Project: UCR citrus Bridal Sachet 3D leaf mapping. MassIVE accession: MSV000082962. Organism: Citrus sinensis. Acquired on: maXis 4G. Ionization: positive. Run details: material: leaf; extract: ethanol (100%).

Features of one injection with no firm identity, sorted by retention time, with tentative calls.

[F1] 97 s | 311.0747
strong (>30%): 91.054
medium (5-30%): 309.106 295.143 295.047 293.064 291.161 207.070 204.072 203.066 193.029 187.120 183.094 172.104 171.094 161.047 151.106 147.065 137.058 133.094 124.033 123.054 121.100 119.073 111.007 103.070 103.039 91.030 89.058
Likely formula C14H14O8 ([M+H]+, ion C14H15O8+). A better scan would help confirm this. Estimated probability 0.79.
Assigned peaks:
  295.047: C13H11O8+ (CH4 lost)
  293.064: C14H13O7+ (H2O lost)
  147.065: C6H11O4+
  137.058: C8H9O2+
  111.007: C5H3O3+
  103.039: C4H7O3+
  91.054: C7H7+
  89.058: C4H9O2+

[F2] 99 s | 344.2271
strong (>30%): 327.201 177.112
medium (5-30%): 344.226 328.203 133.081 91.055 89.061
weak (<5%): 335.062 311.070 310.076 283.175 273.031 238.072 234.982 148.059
[M+NH4]+ of C14H30O8, probably heptaethylene glycol, OCCOCCOCCOCCOCCOCCOCCO. Estimated probability 0.82.
Possible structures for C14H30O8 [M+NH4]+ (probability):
  heptaethylene glycol, OCCOCCOCCOCCOCCOCCOCCO: 0.82
  none of these: 0.18
Assigned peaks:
  344.226: precursor
  327.201: C14H31O8+ (NH3 lost)
  177.112: C8H17O4+
  91.055: C7H7+
  89.061: C4H9O2+

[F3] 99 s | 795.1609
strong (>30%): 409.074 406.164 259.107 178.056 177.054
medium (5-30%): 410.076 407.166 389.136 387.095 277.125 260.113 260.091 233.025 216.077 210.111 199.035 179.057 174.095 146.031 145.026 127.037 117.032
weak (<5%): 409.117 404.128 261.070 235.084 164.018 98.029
[2M+Na]+ of C16H18O11, probably O-Feruloylgalactaric acid, COc1cc(C=CC(=O)OC(C(=O)O)C(O)C(O)C(O)C(=O)O)ccc1O. This ion alone may not settle the call. Estimated probability 0.79.
Assigned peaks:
  259.107: C17H16NaO+
  199.035: C10H8NaO3+
  177.054: C10H9O3+ feruloyl acylium
  145.026: C7H6NaO2+

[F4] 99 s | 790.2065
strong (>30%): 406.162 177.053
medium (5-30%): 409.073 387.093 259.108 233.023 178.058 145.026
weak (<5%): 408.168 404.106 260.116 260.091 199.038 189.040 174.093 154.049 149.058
[2M+NH4]+ of C16H18O11, probably O-Feruloylgalactaric acid, COc1cc(C=CC(=O)OC(C(=O)O)C(O)C(O)C(O)C(=O)O)ccc1O. This ion alone may not settle the call. Estimated probability 0.79.
Assigned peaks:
  406.162: C24H24NO5+
  387.093: C16H19O11+
  199.038: C12H7O3+
  189.040: C7H9O6+
  177.053: C10H9O3+ feruloyl acylium
  149.058: C9H9O2+

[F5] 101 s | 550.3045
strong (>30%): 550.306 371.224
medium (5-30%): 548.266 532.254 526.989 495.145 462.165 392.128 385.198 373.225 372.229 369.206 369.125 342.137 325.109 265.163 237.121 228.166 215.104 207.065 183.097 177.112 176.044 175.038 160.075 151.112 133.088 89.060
Likely formula C22H44O14 ([M+NH4]+, ion C22H48NO14+). A better scan would help confirm this. Estimated probability 0.88.
Possible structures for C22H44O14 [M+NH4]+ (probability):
  OCCOCCOCCOCCOCCOCCOCCOCCOC1OC(CO)C(O)C(O)C1O (in silico): 0.16
  none of these: 0.84
Assigned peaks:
  550.306: precursor
  371.224: C16H35O9+
  265.163: C12H25O6+
  215.104: C14H15O2+
  207.065: C11H11O4+
  177.112: C8H17O4+
  175.038: C10H7O3+
  160.075: C10H10NO+
  151.112: C10H15O+
  89.060: C4H9O2+

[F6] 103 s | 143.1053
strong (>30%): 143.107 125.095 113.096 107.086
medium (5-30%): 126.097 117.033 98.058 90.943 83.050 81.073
Likely formula C8H14O2 ([M+H]+, ion C8H15O2+). A better scan would help confirm this. Estimated probability 0.79.
Possible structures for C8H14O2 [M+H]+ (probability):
  CCCC1CCCC(=O)O1: 0.11
  (4-methyl-7-oxabicyclo[2.2.1]heptan-1-yl)methanol, CC12CCC(CO)(CC1)O2: 0.05
  2-oxabicyclo[3.3.1]nonan-5-ol, OC12CCCC(C1)OCC2: 0.03
  none of these: 0.81
Assigned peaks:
  143.107: precursor
  125.095: C8H13O+ (H2O lost)
  113.096: C7H13O+ (CH2O lost)
  107.086: C8H11+ (2 H2O lost)
  83.050: C5H7O+ (C3H8O lost)

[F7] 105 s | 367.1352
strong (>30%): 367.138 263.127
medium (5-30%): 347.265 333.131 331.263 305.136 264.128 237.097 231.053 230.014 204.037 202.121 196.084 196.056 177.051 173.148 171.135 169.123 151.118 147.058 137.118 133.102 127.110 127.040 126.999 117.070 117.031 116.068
Likely formula C16H24O8 ([M+Na]+, ion C16H24NaO8+). A better scan would help confirm this. Estimated probability 0.91.
Assigned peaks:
  367.138: precursor
  305.136: C15H22NaO5+ (CH2O3 lost)
  237.097: C9H17O7+
  177.051: C8H10NaO3+
  169.123: C10H17O2+
  133.102: C10H13+
  127.110: C8H15O+
  126.999: C3H4NaO4+
  117.070: C9H9+
  117.031: C6H6NaO+

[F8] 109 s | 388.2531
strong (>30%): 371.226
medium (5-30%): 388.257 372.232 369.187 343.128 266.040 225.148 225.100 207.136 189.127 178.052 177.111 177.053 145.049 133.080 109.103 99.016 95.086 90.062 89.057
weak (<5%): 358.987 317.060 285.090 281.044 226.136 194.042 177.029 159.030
[M+NH4]+ of C16H34O9, probably Octaethylene glycol, OCCOCCOCCOCCOCCOCCOCCOCCO. Likely class: Organooxygen compounds. A better scan would help confirm this. Estimated probability 0.85.
Possible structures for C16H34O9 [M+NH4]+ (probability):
  Octaethylene glycol, OCCOCCOCCOCCOCCOCCOCCOCCO: 0.85
  none of these: 0.15
Assigned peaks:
  388.257: precursor
  371.226: C16H35O9+ (NH3 lost)
  225.148: C13H21O3+
  207.136: C13H19O2+
  189.127: C13H17O+
  177.111: C8H17O4+
  177.053: C10H9O3+
  159.030: C6H7O5+
  145.049: C6H9O4+
  95.086: C7H11+

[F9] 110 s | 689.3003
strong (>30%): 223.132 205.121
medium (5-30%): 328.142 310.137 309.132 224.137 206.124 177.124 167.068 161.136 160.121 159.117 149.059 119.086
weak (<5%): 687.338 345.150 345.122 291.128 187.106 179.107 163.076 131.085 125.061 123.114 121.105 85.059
Ion formula probably C32H49O16+. Estimated probability 0.62.
Assigned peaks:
  309.132: C16H21O6+
  223.132: C13H19O3+
  205.121: C13H17O2+
  159.117: C12H15+
  149.059: C9H9O2+
  125.061: C7H9O2+
  119.086: C9H11+

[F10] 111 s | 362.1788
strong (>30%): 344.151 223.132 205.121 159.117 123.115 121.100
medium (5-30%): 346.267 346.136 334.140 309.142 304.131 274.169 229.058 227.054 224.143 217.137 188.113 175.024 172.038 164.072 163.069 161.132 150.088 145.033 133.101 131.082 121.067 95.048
Likely formula C16H24O8 ([M+NH4]+, ion C16H28NO8+). A better scan would help confirm this. Estimated probability 0.81.
Assigned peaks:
  223.132: C13H19O3+
  205.121: C13H17O2+
  175.024: C6H7O6+
  172.038: C10H6NO2+
  161.132: C12H17+
  159.117: C12H15+
  133.101: C10H13+
  123.115: C9H15+
  121.100: C9H13+
  95.048: C6H7O+

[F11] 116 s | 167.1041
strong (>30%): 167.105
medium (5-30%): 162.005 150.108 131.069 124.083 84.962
Ion formula probably C6H11N6+. A better scan would help confirm this.

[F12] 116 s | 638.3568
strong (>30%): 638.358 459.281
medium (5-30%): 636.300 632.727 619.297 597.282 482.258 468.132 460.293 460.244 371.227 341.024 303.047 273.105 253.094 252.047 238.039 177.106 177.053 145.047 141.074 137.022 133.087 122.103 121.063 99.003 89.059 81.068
Composition C26H56NO16+; not identified further. A better scan would help confirm this. Estimated probability 0.95.
Assigned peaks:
  638.358: precursor
  460.293: C23H42NO8+
  371.227: C16H35O9+
  303.047: C15H11O7+
  177.053: C10H9O3+
  137.022: C7H5O3+
  133.087: C6H13O3+
  121.063: C8H9O+
  89.059: C4H9O2+

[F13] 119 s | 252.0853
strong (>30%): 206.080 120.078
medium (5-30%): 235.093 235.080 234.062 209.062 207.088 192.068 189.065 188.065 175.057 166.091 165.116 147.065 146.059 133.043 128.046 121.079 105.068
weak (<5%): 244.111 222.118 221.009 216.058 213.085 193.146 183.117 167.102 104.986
[M+H]+ of C12H13NO5; best candidate, uncertain: n-carboxyacetyl-d-phenylalanine, O=C(O)CC(=O)NC(Cc1ccccc1)C(=O)O. A better scan would help confirm this. Estimated probability 0.51.
Possible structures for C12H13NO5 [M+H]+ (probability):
  n-carboxyacetyl-d-phenylalanine, O=C(O)CC(=O)NC(Cc1ccccc1)C(=O)O: 0.51
  none of these: 0.49
Assigned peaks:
  206.080: C11H12NO3+ (CH2O2 lost)
  146.059: C9H8NO+
  105.068: C8H9+

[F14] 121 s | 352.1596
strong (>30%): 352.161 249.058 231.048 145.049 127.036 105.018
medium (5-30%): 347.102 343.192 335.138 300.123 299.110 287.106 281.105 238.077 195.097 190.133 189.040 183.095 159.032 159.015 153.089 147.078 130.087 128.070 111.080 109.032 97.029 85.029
Likely formula C14H22O9 ([M+NH4]+, ion C14H26NO9+). Estimated probability 0.93.
Possible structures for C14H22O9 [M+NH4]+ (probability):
  CC(C)=CCOC1OC(COC(=O)CC(=O)O)C(O)C(O)C1O (in silico): 0.08
  C=CC(C)(C)OC1OC(COC(=O)CC(=O)O)C(O)C(O)C1O (in silico): 0.03
  none of these: 0.89
Assigned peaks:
  352.161: precursor
  299.110: C14H19O7+ (2 H2O + NH3 lost)
  249.058: C9H13O8+
  189.040: C7H9O6+
  153.089: C9H13O2+
  145.049: C6H9O4+
  111.080: C7H11O+
  105.018: C3H5O4+
  97.029: C5H5O2+
  85.029: C4H5O2+

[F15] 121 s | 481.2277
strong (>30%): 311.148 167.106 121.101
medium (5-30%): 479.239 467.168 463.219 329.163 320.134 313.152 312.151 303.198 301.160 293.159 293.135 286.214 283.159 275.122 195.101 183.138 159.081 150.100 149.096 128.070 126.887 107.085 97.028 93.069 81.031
Composition C21H37O12+; not identified further. Estimated probability 0.94.
Assigned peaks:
  463.219: C21H35O11+ (H2O lost)
  293.159: C13H25O7+
  195.101: C11H15O3+
  183.138: C11H19O2+
  167.106: C10H15O2+
  159.081: C11H11O+
  149.096: C10H13O+
  121.101: C9H13+
  107.085: C8H11+
  97.028: C5H5O2+
  93.069: C7H9+
